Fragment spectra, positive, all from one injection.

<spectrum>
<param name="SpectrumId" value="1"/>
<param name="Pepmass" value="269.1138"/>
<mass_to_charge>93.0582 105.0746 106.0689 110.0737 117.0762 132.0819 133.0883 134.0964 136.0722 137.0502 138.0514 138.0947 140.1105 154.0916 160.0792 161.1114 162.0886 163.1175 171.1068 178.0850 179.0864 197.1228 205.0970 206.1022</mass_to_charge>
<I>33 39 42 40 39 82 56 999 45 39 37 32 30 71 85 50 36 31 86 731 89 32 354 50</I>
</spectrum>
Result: Composition C12H17N2O5+; not identified further. A better scan would help confirm this. It comes off at 102 s.
Fragment ions: 205.0970 = C11H13N2O2+ (CH2O2 + H2O lost); 134.0964 = C9H12N+

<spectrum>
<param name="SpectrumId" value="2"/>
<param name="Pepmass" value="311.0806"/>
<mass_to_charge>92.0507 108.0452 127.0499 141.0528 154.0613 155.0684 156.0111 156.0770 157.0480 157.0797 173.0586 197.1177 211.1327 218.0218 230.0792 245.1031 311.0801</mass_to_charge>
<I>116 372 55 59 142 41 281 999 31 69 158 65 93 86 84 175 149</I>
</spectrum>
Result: Likely Sulfadimethoxine, COc1cc(NS(=O)(=O)c2ccc(N)cc2)nc(OC)n1 (C12H14N4O4S, [M+H]+). Class: Benzene and substituted derivatives. It comes off at 229 s.
Chance of each structure for C12H14N4O4S [M+H]+: Sulfadimethoxine, COc1cc(NS(=O)(=O)c2ccc(N)cc2)nc(OC)n1 0.78; sulphamoprine, COc1cc(OC)nc(NS(=O)(=O)c2ccc(N)cc2)n1 0.09; Sulfadoxine, COc1ncnc(NS(=O)(=O)c2ccc(N)cc2)c1OC 0.05; none of these 0.08
Fragment ions: 311.0801 = C12H15N4O4S+ precursor; 245.1031 = C12H13N4O2+ (H2O2S lost); 173.0586 = C9H7N3O+•; 156.0770 = C6H10N3O2+ (piece *Nc1cc(OC)nc(OC)n1); 156.0111 = C6H6NO2S+ (piece *S(=O)(=O)c1ccc(N)cc1); 154.0613 = C6H8N3O2+ (piece *Nc1cc(OC)nc(OC)n1); 127.0499 = C5H7N2O2+; 108.0452 = C6H6NO+

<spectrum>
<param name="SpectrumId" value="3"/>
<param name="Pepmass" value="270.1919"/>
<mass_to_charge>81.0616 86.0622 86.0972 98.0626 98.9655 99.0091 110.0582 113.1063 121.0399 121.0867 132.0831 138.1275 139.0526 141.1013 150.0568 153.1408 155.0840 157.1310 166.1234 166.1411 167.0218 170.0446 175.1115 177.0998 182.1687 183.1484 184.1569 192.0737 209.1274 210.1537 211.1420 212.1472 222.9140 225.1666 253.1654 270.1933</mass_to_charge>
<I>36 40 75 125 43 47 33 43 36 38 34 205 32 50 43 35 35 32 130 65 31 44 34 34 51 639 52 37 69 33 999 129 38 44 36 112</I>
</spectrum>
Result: Tentatively cyclo(L-Leu-Arg), CC(C)CC1NC(=O)C(CCCNC(=N)N)NC1=O or a related isomer (C12H23N5O2, [M+H]+). Class: Carboxylic acids and derivatives. It comes off at 46 s.
Chance of each structure for C12H23N5O2 [M+H]+: cyclo(L-Leu-Arg), CC(C)CC1NC(=O)C(CCCNC(=N)N)NC1=O 0.44; CCC(C)C1NC(=O)C(CCCNC(=N)N)NC1=O (in silico) 0.07; none of these 0.49
Fragment ions: 270.1933 = C12H24N5O2+ precursor; 211.1420 = C9H17N5O+•; 183.1484 = C10H19N2O+ (C2H5N3O lost); 166.1234 = C10H16NO+; 138.1275 = C9H16N+; 86.0972 = C5H12N+

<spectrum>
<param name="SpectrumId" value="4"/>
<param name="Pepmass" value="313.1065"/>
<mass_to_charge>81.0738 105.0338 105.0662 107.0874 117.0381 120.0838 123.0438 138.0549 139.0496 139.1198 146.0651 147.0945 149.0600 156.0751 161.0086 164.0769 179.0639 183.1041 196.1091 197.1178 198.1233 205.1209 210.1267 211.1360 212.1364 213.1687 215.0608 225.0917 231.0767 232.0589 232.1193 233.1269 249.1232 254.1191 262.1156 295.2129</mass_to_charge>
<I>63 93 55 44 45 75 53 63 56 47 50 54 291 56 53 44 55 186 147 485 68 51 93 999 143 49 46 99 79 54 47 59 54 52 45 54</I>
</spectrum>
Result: Best ion formula, uncertain: C18H17O5+. A better scan would help confirm this. Some main peaks are unassigned, so the spectrum may be mixed. It comes off at 221 s.

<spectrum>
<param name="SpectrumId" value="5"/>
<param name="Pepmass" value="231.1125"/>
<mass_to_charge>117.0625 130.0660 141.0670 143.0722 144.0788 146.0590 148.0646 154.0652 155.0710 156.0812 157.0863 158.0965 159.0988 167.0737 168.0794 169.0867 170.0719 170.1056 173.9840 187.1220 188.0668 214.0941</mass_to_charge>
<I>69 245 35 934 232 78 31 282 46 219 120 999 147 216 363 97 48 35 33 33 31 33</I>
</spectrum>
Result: Likely Tetrahydroharman-3-carboxylic acid, CC1NC(C(=O)O)Cc2c1[nH]c1ccccc21 (C13H14N2O2, [M+H]+). Class: Harmala alkaloids. A better scan would help confirm this. It comes off at 97 s.
Chance of each structure for C13H14N2O2 [M+H]+: Tetrahydroharman-3-carboxylic acid, CC1NC(C(=O)O)Cc2c1[nH]c1ccccc21 0.80; none of these 0.20
Fragment ions: 167.0737 = C12H9N+•; 158.0965 = C11H12N+ (C2H3NO2 lost); 156.0812 = C11H10N+ (C2H5NO2 lost); 154.0652 = C11H8N+ (C2H7NO2 lost); 143.0722 = C10H9N+•; 130.0660 = C9H8N+ indolylmethyl (quinolinium)

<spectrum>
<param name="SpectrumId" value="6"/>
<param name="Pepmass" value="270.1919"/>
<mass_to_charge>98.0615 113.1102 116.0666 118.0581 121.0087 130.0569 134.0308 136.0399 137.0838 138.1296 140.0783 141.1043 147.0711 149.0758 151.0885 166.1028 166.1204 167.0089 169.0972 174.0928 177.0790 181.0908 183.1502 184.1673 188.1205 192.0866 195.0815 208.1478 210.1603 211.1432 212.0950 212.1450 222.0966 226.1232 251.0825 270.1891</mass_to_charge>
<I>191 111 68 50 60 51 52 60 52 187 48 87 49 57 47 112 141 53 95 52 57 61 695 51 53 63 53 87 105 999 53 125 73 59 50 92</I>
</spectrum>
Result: Ion C12H24N5O2+, likely [M+H]+ of C12H23N5O2; structure open. Class: Carboxylic acids and derivatives. It comes off at 40 s.
Chance of each structure for C12H23N5O2 [M+H]+: cyclo(L-Leu-Arg), CC(C)CC1NC(=O)C(CCCNC(=N)N)NC1=O 0.40; CCC(C)C1NC(=O)C(CCCNC(=N)N)NC1=O (in silico) 0.05; none of these 0.55
Fragment ions: 210.1603 = C11H20N3O+ (CH4N2O lost); 183.1502 = C10H19N2O+ (C2H5N3O lost); 169.0972 = C8H13N2O2+; 166.1204 = C8H14N4+•; 136.0399 = C7H6NO2+

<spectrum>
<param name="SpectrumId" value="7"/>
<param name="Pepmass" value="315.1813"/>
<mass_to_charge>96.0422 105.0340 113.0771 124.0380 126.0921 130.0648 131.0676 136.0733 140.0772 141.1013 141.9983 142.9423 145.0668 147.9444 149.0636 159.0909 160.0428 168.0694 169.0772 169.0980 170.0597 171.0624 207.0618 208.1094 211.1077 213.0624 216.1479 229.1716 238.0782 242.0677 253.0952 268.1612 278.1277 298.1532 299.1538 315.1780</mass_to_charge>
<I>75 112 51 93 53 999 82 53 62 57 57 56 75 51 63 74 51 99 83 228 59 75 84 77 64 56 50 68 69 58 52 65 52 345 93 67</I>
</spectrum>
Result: Ion C17H23N4O2+, likely [M+H]+ of C17H22N4O2; structure open. It comes off at 44 s.
Fragment ions: 315.1780 = C17H23N4O2+ precursor; 170.0597 = C11H8NO+; 169.0980 = C8H13N2O2+; 159.0909 = C10H11N2+; 141.1013 = C7H13N2O+; 130.0648 = C9H8N+; 126.0921 = C7H12NO+; 105.0340 = C7H5O+

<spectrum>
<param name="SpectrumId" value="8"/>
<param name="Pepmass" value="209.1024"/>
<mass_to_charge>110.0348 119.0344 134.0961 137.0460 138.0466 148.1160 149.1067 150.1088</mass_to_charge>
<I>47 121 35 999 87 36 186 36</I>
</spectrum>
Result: Ion C9H13N4O2+, likely [M+H]+ of C9H12N4O2; structure open. Class: Imidazopyrimidines. A better scan would help confirm this. It comes off at 33 s.
Fragment ions: 137.0460 = C5H5N4O+ (C4H8O lost); 119.0344 = C5H3N4+ (C4H10O2 lost); 110.0348 = C4H4N3O+ (C5H9NO lost)

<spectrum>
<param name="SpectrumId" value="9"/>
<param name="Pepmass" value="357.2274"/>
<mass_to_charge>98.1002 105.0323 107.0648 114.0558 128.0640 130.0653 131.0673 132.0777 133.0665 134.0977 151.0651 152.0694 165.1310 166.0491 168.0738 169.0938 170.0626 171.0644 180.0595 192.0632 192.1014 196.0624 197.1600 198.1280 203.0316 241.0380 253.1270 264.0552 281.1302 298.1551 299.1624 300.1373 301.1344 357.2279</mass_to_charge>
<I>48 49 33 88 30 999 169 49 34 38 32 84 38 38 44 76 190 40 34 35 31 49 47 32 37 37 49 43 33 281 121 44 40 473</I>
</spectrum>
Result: Losses from the precursor: C3H9N to 298.1551. Fragments with one fitting formula: 130.0653 C9H8N+. Commonly read as 130.0653 (indole methylene), though other structures fit. It comes off at 57 s.

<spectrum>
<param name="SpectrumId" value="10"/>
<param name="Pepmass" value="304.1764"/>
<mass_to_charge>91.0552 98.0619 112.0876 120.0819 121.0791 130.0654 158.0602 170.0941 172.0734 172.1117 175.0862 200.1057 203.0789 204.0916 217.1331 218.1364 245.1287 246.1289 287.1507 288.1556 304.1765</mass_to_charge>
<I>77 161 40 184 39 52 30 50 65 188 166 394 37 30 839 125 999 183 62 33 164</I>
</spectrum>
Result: [M+H]+ of C15H21N5O2; probably N=C(N)NCCCC1NC(=O)C(Cc2ccccc2)NC1=O or a near isomer. Class: Carboxylic acids and derivatives. It comes off at 68 s.
Chance of each structure for C15H21N5O2 [M+H]+: N=C(N)NCCCC1NC(=O)C(Cc2ccccc2)NC1=O 0.78; none of these 0.22
Fragment ions: 304.1765 = C15H22N5O2+ precursor; 287.1507 = C15H19N4O2+ (NH3 lost); 245.1287 = C14H17N2O2+ (CH5N3 lost); 217.1331 = C13H17N2O+ (C2H5N3O lost); 200.1057 = C11H12N4+•; 175.0862 = C10H11N2O+; 172.1117 = C12H14N+; 130.0654 = C9H8N+; 91.0552 = C7H7+

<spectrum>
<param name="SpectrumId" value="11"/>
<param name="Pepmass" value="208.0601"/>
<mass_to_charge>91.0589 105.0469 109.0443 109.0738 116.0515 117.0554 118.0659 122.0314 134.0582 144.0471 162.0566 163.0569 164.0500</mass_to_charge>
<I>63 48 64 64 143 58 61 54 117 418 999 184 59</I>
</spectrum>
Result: Composition C10H10NO4+; not identified further. Another ion of the same compound would help confirm this. It comes off at 78 s.

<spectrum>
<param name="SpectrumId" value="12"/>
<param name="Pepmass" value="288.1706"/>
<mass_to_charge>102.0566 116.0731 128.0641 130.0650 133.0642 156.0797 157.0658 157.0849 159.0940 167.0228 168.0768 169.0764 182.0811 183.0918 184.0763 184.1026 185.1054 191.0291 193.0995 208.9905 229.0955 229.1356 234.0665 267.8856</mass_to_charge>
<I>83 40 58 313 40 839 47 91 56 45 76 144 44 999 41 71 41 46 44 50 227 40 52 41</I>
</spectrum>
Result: Ion C16H22N3O2+, likely [M+H]+ of C16H21N3O2; structure open. A better scan would help confirm this. It comes off at 119 s.
Fragment ions: 184.0763 = C12H10NO+; 183.0918 = C12H11N2+; 169.0764 = C11H9N2+; 168.0768 = C7H10N3O2+; 157.0658 = C11H9O+; 133.0642 = C9H9O+; 130.0650 = C9H8N+

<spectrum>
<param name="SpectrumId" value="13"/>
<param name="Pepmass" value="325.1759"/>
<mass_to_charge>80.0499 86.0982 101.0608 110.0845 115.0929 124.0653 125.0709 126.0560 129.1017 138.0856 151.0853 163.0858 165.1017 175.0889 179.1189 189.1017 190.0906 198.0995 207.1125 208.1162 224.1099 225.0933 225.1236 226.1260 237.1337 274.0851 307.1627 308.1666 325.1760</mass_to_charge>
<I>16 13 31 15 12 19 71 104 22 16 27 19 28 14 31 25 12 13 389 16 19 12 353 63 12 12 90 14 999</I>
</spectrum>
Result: Ion C16H25N2O5+, likely [M+H]+ of C16H24N2O5; structure open. A better scan would help confirm this. It comes off at 161 s.
Fragment ions: 325.1760 = C16H25N2O5+ precursor; 225.1236 = C11H17N2O3+; 207.1125 = C11H15N2O2+; 189.1017 = C11H13N2O+; 179.1189 = C10H15N2O+; 165.1017 = C9H13N2O+; 163.0858 = C9H11N2O+; 129.1017 = C6H13N2O+; 126.0560 = C6H8NO2+; 125.0709 = C6H9N2O+; 101.0608 = C5H9O2+; 80.0499 = C5H6N+

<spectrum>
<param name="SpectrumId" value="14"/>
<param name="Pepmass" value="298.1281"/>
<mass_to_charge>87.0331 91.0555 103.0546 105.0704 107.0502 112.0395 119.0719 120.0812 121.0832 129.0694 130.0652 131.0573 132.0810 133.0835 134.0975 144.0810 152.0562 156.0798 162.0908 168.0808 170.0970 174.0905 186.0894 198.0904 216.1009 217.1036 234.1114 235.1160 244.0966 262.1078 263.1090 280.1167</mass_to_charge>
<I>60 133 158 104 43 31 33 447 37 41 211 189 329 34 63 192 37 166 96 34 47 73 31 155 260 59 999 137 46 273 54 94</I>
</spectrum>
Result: Ion C14H20NO6+, likely [M+H]+ of C14H19NO6; structure open. Class: Carboxylic acids and derivatives. It comes off at 29 s.
Chance of each structure for C14H19NO6 [M+H]+: O=C(O)C(Cc1ccccc1)NCC1(O)OCC(O)C1O 0.28; O=CC(NC(Cc1ccccc1)C(=O)O)C(O)C(O)CO (in silico) 0.05; O=C(O)C(Cc1ccccc1)N=CC(O)C(O)C(O)CO (in silico) 0.03; none of these 0.64
Fragment ions: 262.1078 = C14H16NO4+ (2 H2O lost); 244.0966 = C14H14NO3+ (3 H2O lost); 174.0905 = C11H12NO+; 170.0970 = C12H12N+; 162.0908 = C10H12NO+; 144.0810 = C10H10N+; 132.0810 = C9H10N+; 130.0652 = C9H8N+; 129.0694 = C10H9+; 120.0812 = C8H10N+; 105.0704 = C8H9+; 103.0546 = C8H7+

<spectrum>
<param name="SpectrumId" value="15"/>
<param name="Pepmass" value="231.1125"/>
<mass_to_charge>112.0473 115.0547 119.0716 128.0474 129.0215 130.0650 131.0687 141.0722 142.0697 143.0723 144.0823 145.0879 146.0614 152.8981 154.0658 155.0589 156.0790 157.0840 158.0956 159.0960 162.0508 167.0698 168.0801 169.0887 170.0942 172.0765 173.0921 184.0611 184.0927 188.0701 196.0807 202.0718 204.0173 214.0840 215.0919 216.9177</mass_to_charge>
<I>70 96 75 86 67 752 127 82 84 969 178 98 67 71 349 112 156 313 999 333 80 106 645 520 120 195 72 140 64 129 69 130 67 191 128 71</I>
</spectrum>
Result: Likely Tetrahydroharman-3-carboxylic acid, CC1NC(C(=O)O)Cc2c1[nH]c1ccccc21 (C13H14N2O2, [M+H]+). Class: Harmala alkaloids. A better scan would help confirm this. It comes off at 131 s.
Chance of each structure for C13H14N2O2 [M+H]+: Tetrahydroharman-3-carboxylic acid, CC1NC(C(=O)O)Cc2c1[nH]c1ccccc21 0.80; none of these 0.20
Fragment ions: 188.0701 = C11H10NO2+ (C2H5N lost); 172.0765 = C11H10NO+ (C2H5NO lost); 169.0887 = C12H11N+•; 168.0801 = C12H10N+ (CH5NO2 lost); 158.0956 = C11H12N+ (C2H3NO2 lost); 154.0658 = C11H8N+ (C2H7NO2 lost); 143.0723 = C10H9N+•; 130.0650 = C9H8N+ indolylmethyl (quinolinium); 115.0547 = C9H7+

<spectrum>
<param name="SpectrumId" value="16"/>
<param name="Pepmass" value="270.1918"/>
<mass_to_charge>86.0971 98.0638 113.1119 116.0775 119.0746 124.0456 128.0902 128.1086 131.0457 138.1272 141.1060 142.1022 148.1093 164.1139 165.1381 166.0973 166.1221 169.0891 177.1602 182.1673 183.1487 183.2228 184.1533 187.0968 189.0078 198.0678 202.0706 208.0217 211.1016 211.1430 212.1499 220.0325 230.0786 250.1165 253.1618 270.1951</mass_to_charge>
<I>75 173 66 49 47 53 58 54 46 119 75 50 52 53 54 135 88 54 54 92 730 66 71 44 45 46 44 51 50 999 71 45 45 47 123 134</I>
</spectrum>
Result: Tentatively cyclo(L-Leu-Arg), CC(C)CC1NC(=O)C(CCCNC(=N)N)NC1=O or a related isomer (C12H23N5O2, [M+H]+). Class: Carboxylic acids and derivatives. It comes off at 41 s.
Chance of each structure for C12H23N5O2 [M+H]+: cyclo(L-Leu-Arg), CC(C)CC1NC(=O)C(CCCNC(=N)N)NC1=O 0.58; CCC(C)C1NC(=O)C(CCCNC(=N)N)NC1=O (in silico) 0.05; none of these 0.37
Fragment ions: 270.1951 = C12H24N5O2+ precursor; 212.1499 = C9H18N5O+ (C3H6O lost); 211.1430 = C9H17N5O+•; 183.1487 = C10H19N2O+ (C2H5N3O lost); 177.1602 = C8H21N2O2+ (C4H3N3 lost); 166.1221 = C10H16NO+; 166.0973 = C8H12N3O+; 165.1381 = C10H17N2+; 138.1272 = C9H16N+; 86.0971 = C5H12N+

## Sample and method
Sample origin: Mus musculus
Acquired on: impact
Sample metadata: method: C18 RP-UHPLC, Bruker Maxis Impact, positive ESI; extract: methanol-water (1:1); health: healthy; material: caecum tissue
Title: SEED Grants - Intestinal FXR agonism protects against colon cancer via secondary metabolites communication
